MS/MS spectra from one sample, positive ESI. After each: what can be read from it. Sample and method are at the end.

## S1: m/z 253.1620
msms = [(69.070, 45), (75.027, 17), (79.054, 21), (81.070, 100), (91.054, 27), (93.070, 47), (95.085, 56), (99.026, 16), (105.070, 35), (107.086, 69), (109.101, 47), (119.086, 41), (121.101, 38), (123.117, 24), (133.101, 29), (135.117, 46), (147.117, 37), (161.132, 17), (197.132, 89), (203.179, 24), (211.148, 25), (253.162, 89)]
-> By mass alone: 161.132 C12H17+, 147.117 C11H15+, 135.117 C10H15+, 133.101 C10H13+, 123.117 C9H15+, 119.086 C9H11+, 109.101 C8H13+, 107.086 C8H11+, 105.070 C8H9+, 95.085 C7H11+, 93.070 C7H9+, 91.054 C7H7+, 81.070 C6H9+, 79.054 C6H7+, 69.070 C5H9+. Commonly read as 91.054 (benzyl or tropylium), though other structures fit. It comes off at 237 s.

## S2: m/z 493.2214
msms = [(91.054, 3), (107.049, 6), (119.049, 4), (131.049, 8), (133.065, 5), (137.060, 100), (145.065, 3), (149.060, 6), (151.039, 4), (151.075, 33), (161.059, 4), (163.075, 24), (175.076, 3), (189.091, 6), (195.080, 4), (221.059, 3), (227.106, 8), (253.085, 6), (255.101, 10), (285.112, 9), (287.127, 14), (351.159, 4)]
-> Tentative composition C29H33O7+. It comes off at 237 s.
Assigned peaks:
107.049 C7H7O+
131.049 C9H7O+
133.065 C9H9O+
137.060 C8H9O2+
149.060 C9H9O2+
151.039 C8H7O3+
151.075 C9H11O2+
161.059 C10H9O2+
163.075 C10H11O2+
189.091 C12H13O2+
227.106 C15H15O2+
255.101 C16H15O3+
285.112 C17H17O4+
287.127 C17H19O4+
351.159 C22H23O4+ (loss of C7H10O3)

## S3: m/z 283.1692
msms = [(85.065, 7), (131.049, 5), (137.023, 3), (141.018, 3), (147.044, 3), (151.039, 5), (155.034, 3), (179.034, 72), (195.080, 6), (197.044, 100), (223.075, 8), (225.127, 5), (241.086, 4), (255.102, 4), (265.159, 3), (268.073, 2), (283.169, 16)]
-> Composition C19H23O2+; not identified further. A better scan would help confirm this. Some main peaks are unassigned, so the spectrum may be mixed. It comes off at 244 s.

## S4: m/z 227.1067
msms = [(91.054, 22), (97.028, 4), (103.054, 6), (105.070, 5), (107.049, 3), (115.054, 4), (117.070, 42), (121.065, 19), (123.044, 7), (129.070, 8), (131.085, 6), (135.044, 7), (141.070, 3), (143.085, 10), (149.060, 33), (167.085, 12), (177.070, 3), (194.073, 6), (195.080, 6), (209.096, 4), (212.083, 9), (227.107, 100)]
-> [M+H]+ of C15H14O2; a weak lead is Pinosylvin methyl ether, COc1cc(O)cc(C=Cc2ccccc2)c1 or something close to it. It comes off at 246 s.
Chance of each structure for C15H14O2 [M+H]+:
Pinosylvin methyl ether, COc1cc(O)cc(C=Cc2ccccc2)c1 0.38
C=C1C(OC)=CC(=O)C1C=Cc1ccccc1 0.04
5-methoxy-2-[(E)-2-phenylethenyl]phenol, COc1ccc(C=Cc2ccccc2)c(O)c1 0.03
none of these 0.55
Assigned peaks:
91.054 C7H7+ (loss of C8H8O2)
97.028 C5H5O2+ (loss of C10H10)
103.054 C8H7+ (loss of C7H8O2)
105.070 C8H9+ (loss of C7H6O2)
107.049 C7H7O+ (loss of C8H8O)
115.054 C9H7+ (loss of C6H8O2)
117.070 C9H9+ (loss of C6H6O2)
121.065 C8H9O+ (loss of C7H6O)
123.044 C7H7O2+ (loss of C8H8)
129.070 C10H9+ (loss of C5H6O2)
131.085 C10H11+ (loss of C5H4O2)
135.044 C8H7O2+ (loss of C7H8)
141.070 C11H9+ (loss of C4H6O2)
143.085 C11H11+ (loss of C4H4O2)
149.060 C9H9O2+ (loss of C6H6)
167.085 C13H11+ (loss of C2H4O2)
177.070 C14H9+ (loss of CH6O2)
194.073 C14H10O+•
195.080 C14H11O+ (loss of CH4O)
209.096 C15H13O+ (loss of H2O)
212.083 C14H12O2+•
227.107 C15H15O2+ precursor

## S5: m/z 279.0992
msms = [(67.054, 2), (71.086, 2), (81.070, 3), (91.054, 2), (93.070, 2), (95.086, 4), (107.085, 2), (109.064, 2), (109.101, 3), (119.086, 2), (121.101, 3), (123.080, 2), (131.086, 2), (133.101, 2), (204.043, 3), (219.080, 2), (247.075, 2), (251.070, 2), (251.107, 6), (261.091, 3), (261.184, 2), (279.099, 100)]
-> By mass alone: 133.101 C10H13+, 131.086 C10H11+, 123.080 C8H11O+, 119.086 C9H11+, 109.101 C8H13+, 109.064 C7H9O+, 107.085 C8H11+, 95.086 C7H11+, 93.070 C7H9+, 91.054 C7H7+, 81.070 C6H9+, 71.086 C5H11+, 67.054 C5H7+. Commonly read as 91.054 (benzyl or tropylium), though other structures fit. It comes off at 249 s.

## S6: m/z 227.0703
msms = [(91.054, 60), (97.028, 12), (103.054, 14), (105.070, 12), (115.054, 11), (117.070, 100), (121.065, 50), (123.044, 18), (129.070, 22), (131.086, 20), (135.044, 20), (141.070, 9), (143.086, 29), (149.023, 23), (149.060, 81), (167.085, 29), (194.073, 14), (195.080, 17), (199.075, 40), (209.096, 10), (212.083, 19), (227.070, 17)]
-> Composition C14H11O3+; not identified further. It comes off at 252 s.

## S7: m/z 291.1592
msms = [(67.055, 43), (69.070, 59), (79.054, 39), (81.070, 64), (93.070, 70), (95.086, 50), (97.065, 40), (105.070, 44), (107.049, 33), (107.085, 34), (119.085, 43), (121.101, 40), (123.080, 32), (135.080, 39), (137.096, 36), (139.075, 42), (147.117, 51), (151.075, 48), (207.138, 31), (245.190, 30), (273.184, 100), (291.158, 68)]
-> Tentative composition C17H23O4+. It comes off at 252 s.
Assigned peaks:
67.055 C5H7+
69.070 C5H9+
79.054 C6H7+
81.070 C6H9+
93.070 C7H9+ (loss of C10H14O4)
95.086 C7H11+ (loss of C10H12O4)
97.065 C6H9O+ (loss of C11H14O3)
105.070 C8H9+ (loss of C9H14O4)
107.049 C7H7O+ (loss of C10H16O3)
107.085 C8H11+ (loss of C9H12O4)
119.085 C9H11+ (loss of C8H12O4)
123.080 C8H11O+ (loss of C9H12O3)
135.080 C9H11O+ (loss of C8H12O3)
137.096 C9H13O+ (loss of C8H10O3)
139.075 C8H11O2+ (loss of C9H12O2)
147.117 C11H15+ (loss of C6H8O4)
151.075 C9H11O2+ (loss of C8H12O2)
207.138 C13H19O2+ (loss of C4H4O2)
291.158 C17H23O4+ precursor

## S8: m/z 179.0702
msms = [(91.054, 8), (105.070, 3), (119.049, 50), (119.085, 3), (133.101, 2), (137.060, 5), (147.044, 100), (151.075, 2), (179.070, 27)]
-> [M+H]+ of C10H10O3; a weak lead is Methyl 4-hydroxycinnamate, COC(=O)C=Cc1ccc(O)cc1 or something close to it. It comes off at 255 s.
Chance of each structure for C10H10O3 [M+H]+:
Methyl 4-hydroxycinnamate, COC(=O)C=Cc1ccc(O)cc1 0.38
Coniferyl aldehyde, COc1cc(C=CC=O)ccc1O 0.07
none of these 0.55
Assigned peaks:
91.054 C7H7+ (loss of C3H4O3)
119.049 C8H7O+ (loss of C2H4O2)
137.060 C8H9O2+ (loss of C2H2O)
147.044 C9H7O2+ (loss of CH4O)
179.070 C10H11O3+ precursor

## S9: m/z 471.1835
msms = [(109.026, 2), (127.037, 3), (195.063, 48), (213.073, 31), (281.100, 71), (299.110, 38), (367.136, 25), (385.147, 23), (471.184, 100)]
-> [M+Na]+ of C20H32O11, probably CC(O)CC(=O)OC(C)CC(=O)OC(C)CC(=O)OC(C)CC(=O)OC(C)CC(=O)O. Class: Carboxylic acids and derivatives. It comes off at 255 s.
Chance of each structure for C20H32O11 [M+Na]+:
CC(O)CC(=O)OC(C)CC(=O)OC(C)CC(=O)OC(C)CC(=O)OC(C)CC(=O)O 0.78
none of these 0.22
Assigned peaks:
195.063 C8H12NaO4+
213.073 C8H14NaO5+
281.100 C12H18NaO6+ (loss of C8H14O5)
299.110 C12H20NaO7+ (loss of C8H12O4)
367.136 C16H24NaO8+ (loss of C4H8O3)
385.147 C16H26NaO9+ (loss of C4H6O2)
471.184 C20H32NaO11+ precursor

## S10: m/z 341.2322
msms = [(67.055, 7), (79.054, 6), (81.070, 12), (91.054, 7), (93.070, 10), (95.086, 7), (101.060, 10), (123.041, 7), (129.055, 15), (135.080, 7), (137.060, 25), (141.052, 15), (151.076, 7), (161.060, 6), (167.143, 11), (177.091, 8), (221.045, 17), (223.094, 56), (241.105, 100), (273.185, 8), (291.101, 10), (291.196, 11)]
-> Tentative composition C19H33O5+. It comes off at 256 s.

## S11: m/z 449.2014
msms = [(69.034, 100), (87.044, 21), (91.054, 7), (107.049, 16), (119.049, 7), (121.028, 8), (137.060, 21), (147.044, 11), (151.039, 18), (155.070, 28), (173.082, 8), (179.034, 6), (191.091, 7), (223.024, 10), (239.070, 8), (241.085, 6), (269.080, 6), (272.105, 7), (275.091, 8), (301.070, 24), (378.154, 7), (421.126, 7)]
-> Tentative composition C20H33O11+. It comes off at 257 s.
Chance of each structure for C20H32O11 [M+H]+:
CC(O)CC(=O)OC(C)CC(=O)OC(C)CC(=O)OC(C)CC(=O)OC(C)CC(=O)O 0.39
C=C(C)C(=O)OCCC1OCC2OC(OC3OC(CO)C(C)C(O)C3O)CC(O)C2O1 0.04
none of these 0.57
Assigned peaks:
69.034 C4H5O+
87.044 C4H7O2+
91.054 C7H7+
107.049 C7H7O+
119.049 C8H7O+
121.028 C7H5O2+
137.060 C8H9O2+
147.044 C9H7O2+
151.039 C8H7O3+
155.070 C8H11O3+
173.082 C8H13O4+
179.034 C9H7O4+
191.091 C8H15O5+
223.024 C10H7O6+
239.070 C15H11O3+
241.085 C15H13O3+

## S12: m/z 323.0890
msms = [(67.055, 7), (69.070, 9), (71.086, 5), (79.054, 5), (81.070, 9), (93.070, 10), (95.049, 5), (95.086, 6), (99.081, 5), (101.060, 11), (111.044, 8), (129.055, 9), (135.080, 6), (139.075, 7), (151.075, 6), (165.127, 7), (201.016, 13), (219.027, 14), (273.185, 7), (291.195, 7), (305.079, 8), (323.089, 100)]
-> Tentative composition C17H16NaO5+. It comes off at 257 s.
Assigned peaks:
67.055 C5H7+
69.070 C5H9+
71.086 C5H11+
79.054 C6H7+
81.070 C6H9+
93.070 C7H9+
95.049 C6H7O+
95.086 C7H11+
99.081 C6H11O+
101.060 C5H9O2+
111.044 C6H7O2+
129.055 C6H9O3+ (loss of C11H7NaO2)
135.080 C9H11O+ (loss of C8H5NaO4)
139.075 C8H11O2+ (loss of C9H5NaO3)
151.075 C9H11O2+ (loss of C8H5NaO3)
201.016 C9H6NaO4+ (loss of C8H10O)
219.027 C9H8NaO5+ (loss of C8H8)
305.079 C17H14NaO4+ (loss of H2O)
323.089 C17H16NaO5+ precursor

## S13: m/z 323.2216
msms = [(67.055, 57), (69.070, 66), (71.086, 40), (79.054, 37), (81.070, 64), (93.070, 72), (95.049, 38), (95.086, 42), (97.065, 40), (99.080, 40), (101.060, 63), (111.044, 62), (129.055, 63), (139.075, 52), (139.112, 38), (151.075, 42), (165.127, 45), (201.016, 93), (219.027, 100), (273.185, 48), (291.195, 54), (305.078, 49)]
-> Tentative composition C19H31O4+. It comes off at 258 s.
Assigned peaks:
67.055 C5H7+
69.070 C5H9+
71.086 C5H11+
79.054 C6H7+
81.070 C6H9+
93.070 C7H9+
95.049 C6H7O+
95.086 C7H11+
97.065 C6H9O+
99.080 C6H11O+
101.060 C5H9O2+
111.044 C6H7O2+
129.055 C6H9O3+ (loss of C13H22O)
139.075 C8H11O2+ (loss of C11H20O2)
139.112 C9H15O+ (loss of C10H16O3)
151.075 C9H11O2+ (loss of C10H20O2)
165.127 C11H17O+ (loss of C8H14O3)
273.185 C18H25O2+ (loss of CH6O2)
291.195 C18H27O3+ (loss of CH4O)

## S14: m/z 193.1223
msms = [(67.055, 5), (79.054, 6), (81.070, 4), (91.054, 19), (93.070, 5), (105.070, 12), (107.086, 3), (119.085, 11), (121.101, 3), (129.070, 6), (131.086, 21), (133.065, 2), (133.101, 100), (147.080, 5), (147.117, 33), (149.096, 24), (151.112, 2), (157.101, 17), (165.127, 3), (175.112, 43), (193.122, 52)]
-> [M+H-H2O]+ of C12H18O3; probably Jasmonic acid, CCC=CCC1C(=O)CCC1CC(=O)O or a near isomer. It comes off at 261 s.
Chance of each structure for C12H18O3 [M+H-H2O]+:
Jasmonic acid, CCC=CCC1C(=O)CCC1CC(=O)O 0.37
none of these 0.63
Assigned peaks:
67.055 C5H7+ (loss of C7H10O2)
79.054 C6H7+ (loss of C6H10O2)
81.070 C6H9+ (loss of C6H8O2)
91.054 C7H7+ (loss of C5H10O2)
93.070 C7H9+ (loss of C5H8O2)
105.070 C8H9+ (loss of C4H8O2)
119.085 C9H11+ (loss of C3H6O2)
129.070 C10H9+ (loss of C2H8O2)
131.086 C10H11+ (loss of C2H6O2)
133.101 C10H13+ (loss of C2H4O2)
147.080 C10H11O+ (loss of C2H6O)
147.117 C11H15+ (loss of CH2O2)
149.096 C10H13O+ (loss of C2H4O)
157.101 C12H13+ (loss of 2 H2O)
175.112 C12H15O+ (loss of H2O)
193.122 C12H17O2+ precursor

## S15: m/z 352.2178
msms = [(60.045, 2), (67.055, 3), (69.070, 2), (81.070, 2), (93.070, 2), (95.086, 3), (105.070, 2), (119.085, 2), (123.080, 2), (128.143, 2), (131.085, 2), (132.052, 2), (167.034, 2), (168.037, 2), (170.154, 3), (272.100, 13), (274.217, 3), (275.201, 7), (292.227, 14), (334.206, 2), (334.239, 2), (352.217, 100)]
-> By mass alone: 131.085 C10H11+, 128.143 C8H18N+, 123.080 C8H11O+, 119.085 C9H11+, 105.070 C8H9+, 95.086 C7H11+, 93.070 C7H9+, 81.070 C6H9+, 69.070 C5H9+, 67.055 C5H7+, 60.045 C2H6NO+. It comes off at 265 s.

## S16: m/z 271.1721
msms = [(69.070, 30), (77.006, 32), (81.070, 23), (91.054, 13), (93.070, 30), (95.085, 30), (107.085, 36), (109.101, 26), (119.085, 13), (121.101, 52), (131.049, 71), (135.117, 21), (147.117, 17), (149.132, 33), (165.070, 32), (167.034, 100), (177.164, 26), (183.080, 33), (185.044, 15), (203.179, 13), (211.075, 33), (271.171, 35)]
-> By mass alone: 149.132 C11H17+, 135.117 C10H15+, 109.101 C8H13+, 107.085 C8H11+, 95.085 C7H11+, 93.070 C7H9+, 81.070 C6H9+, 69.070 C5H9+. It comes off at 268 s.

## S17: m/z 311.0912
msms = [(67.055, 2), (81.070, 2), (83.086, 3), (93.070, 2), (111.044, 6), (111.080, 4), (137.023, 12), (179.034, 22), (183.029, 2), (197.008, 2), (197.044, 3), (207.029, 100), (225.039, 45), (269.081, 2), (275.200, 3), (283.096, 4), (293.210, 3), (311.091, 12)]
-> Likely formula C18H14O5 ([M+H]+, ion C18H15O5+). It comes off at 269 s.
Assigned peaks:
111.044 C6H7O2+
137.023 C7H5O3+ (loss of C11H10O2)
179.034 C9H7O4+ (loss of C9H8O)
207.029 C10H7O5+ (loss of C8H8)
283.096 C17H15O4+ (loss of CO)
311.091 C18H15O5+ precursor

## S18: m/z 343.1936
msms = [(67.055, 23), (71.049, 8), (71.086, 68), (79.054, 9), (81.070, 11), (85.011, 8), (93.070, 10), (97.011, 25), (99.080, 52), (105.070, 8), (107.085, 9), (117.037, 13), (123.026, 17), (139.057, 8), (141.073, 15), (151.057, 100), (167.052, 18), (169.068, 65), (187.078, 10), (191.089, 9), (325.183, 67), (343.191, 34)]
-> Precursor loses H2O to 325.183. Candidate ion formulas, none certain: C18H31O4S+ (score 0.78, explains 97%). If C18H31O4S+: fragments: 325.183 C18H29O3S+, 187.078 C9H15O2S+, 169.068 C9H13OS+, 167.052 C9H11OS+, 151.057 C9H11S+, 141.073 C8H13S+, 139.057 C8H11S+, 123.026 C7H7S+, 117.037 C5H9OS+, 107.085 C8H11+, 105.070 C8H9+, 99.080 C6H11O+, 97.011 C5H5S+, 93.070 C7H9+, 85.011 C4H5S+, 81.070 C6H9+, 79.054 C6H7+, 71.086 C5H11+, 71.049 C4H7O+, 67.055 C5H7+. It comes off at 271 s.

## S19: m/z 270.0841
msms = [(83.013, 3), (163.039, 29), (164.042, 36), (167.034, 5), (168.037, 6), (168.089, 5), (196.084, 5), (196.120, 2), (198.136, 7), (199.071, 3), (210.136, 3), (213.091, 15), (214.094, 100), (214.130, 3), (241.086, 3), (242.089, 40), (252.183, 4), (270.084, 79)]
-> Tentative composition C16H13O4+. The selected precursor is its M+1 isotope peak. It comes off at 277 s.

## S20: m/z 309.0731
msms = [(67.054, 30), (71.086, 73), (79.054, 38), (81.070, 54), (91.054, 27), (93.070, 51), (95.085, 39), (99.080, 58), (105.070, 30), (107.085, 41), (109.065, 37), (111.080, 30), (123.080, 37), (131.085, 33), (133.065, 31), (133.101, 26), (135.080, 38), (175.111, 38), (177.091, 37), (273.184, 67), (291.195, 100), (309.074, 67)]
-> Tentative composition C16H14NaO5+. It comes off at 277 s.
Chance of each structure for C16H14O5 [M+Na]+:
isosakuranetin, COc1ccc(C2CC(=O)c3c(O)cc(O)cc3O2)cc1 0.36
none of these 0.64
Assigned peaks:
67.054 C5H7+
79.054 C6H7+
81.070 C6H9+
91.054 C7H7+
93.070 C7H9+
105.070 C8H9+
107.085 C8H11+
109.065 C7H9O+
123.080 C8H11O+ (loss of C8H3NaO4)
131.085 C10H11+ (loss of C6H3NaO5)
133.065 C9H9O+ (loss of C7H5NaO4)
135.080 C9H11O+ (loss of C7H3NaO4)
309.074 C16H14NaO5+ precursor

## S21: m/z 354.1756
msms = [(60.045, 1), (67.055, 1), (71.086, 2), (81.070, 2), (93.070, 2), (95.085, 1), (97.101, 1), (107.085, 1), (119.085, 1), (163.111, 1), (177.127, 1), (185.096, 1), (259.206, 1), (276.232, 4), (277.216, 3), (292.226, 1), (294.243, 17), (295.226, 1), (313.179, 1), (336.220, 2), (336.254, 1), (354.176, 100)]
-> By mass alone: 119.085 C9H11+, 107.085 C8H11+, 97.101 C7H13+, 95.085 C7H11+, 93.070 C7H9+, 81.070 C6H9+, 71.086 C5H11+, 67.055 C5H7+, 60.045 C2H6NO+. It comes off at 277 s.

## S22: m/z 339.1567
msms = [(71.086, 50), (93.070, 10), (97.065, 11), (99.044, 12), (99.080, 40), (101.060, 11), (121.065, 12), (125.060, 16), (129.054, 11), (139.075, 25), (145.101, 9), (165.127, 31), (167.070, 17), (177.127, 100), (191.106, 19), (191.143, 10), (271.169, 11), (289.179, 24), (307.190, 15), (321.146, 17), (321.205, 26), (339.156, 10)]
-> Tentative composition C19H24NaO4+. Another ion of the same compound would help confirm this. It comes off at 278 s.
Assigned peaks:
71.086 C5H11+
93.070 C7H9+
97.065 C6H9O+
99.044 C5H7O2+
99.080 C6H11O+
101.060 C5H9O2+
121.065 C8H9O+
125.060 C7H9O2+
129.054 C6H9O3+
139.075 C8H11O2+
145.101 C11H13+ (loss of C8H11NaO4)
165.127 C11H17O+ (loss of C8H7NaO3)
167.070 C9H11O3+ (loss of C10H13NaO)
177.127 C12H17O+ (loss of C7H7NaO3)
191.106 C12H15O2+ (loss of C7H9NaO2)
191.143 C13H19O+ (loss of C6H5NaO3)
271.169 C18H23O2+ (loss of CHNaO2)
321.146 C19H22NaO3+ (loss of H2O)
339.156 C19H24NaO4+ precursor

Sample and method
Source given for the study: environmental samples
Acquired on: Q Exactive
Preparation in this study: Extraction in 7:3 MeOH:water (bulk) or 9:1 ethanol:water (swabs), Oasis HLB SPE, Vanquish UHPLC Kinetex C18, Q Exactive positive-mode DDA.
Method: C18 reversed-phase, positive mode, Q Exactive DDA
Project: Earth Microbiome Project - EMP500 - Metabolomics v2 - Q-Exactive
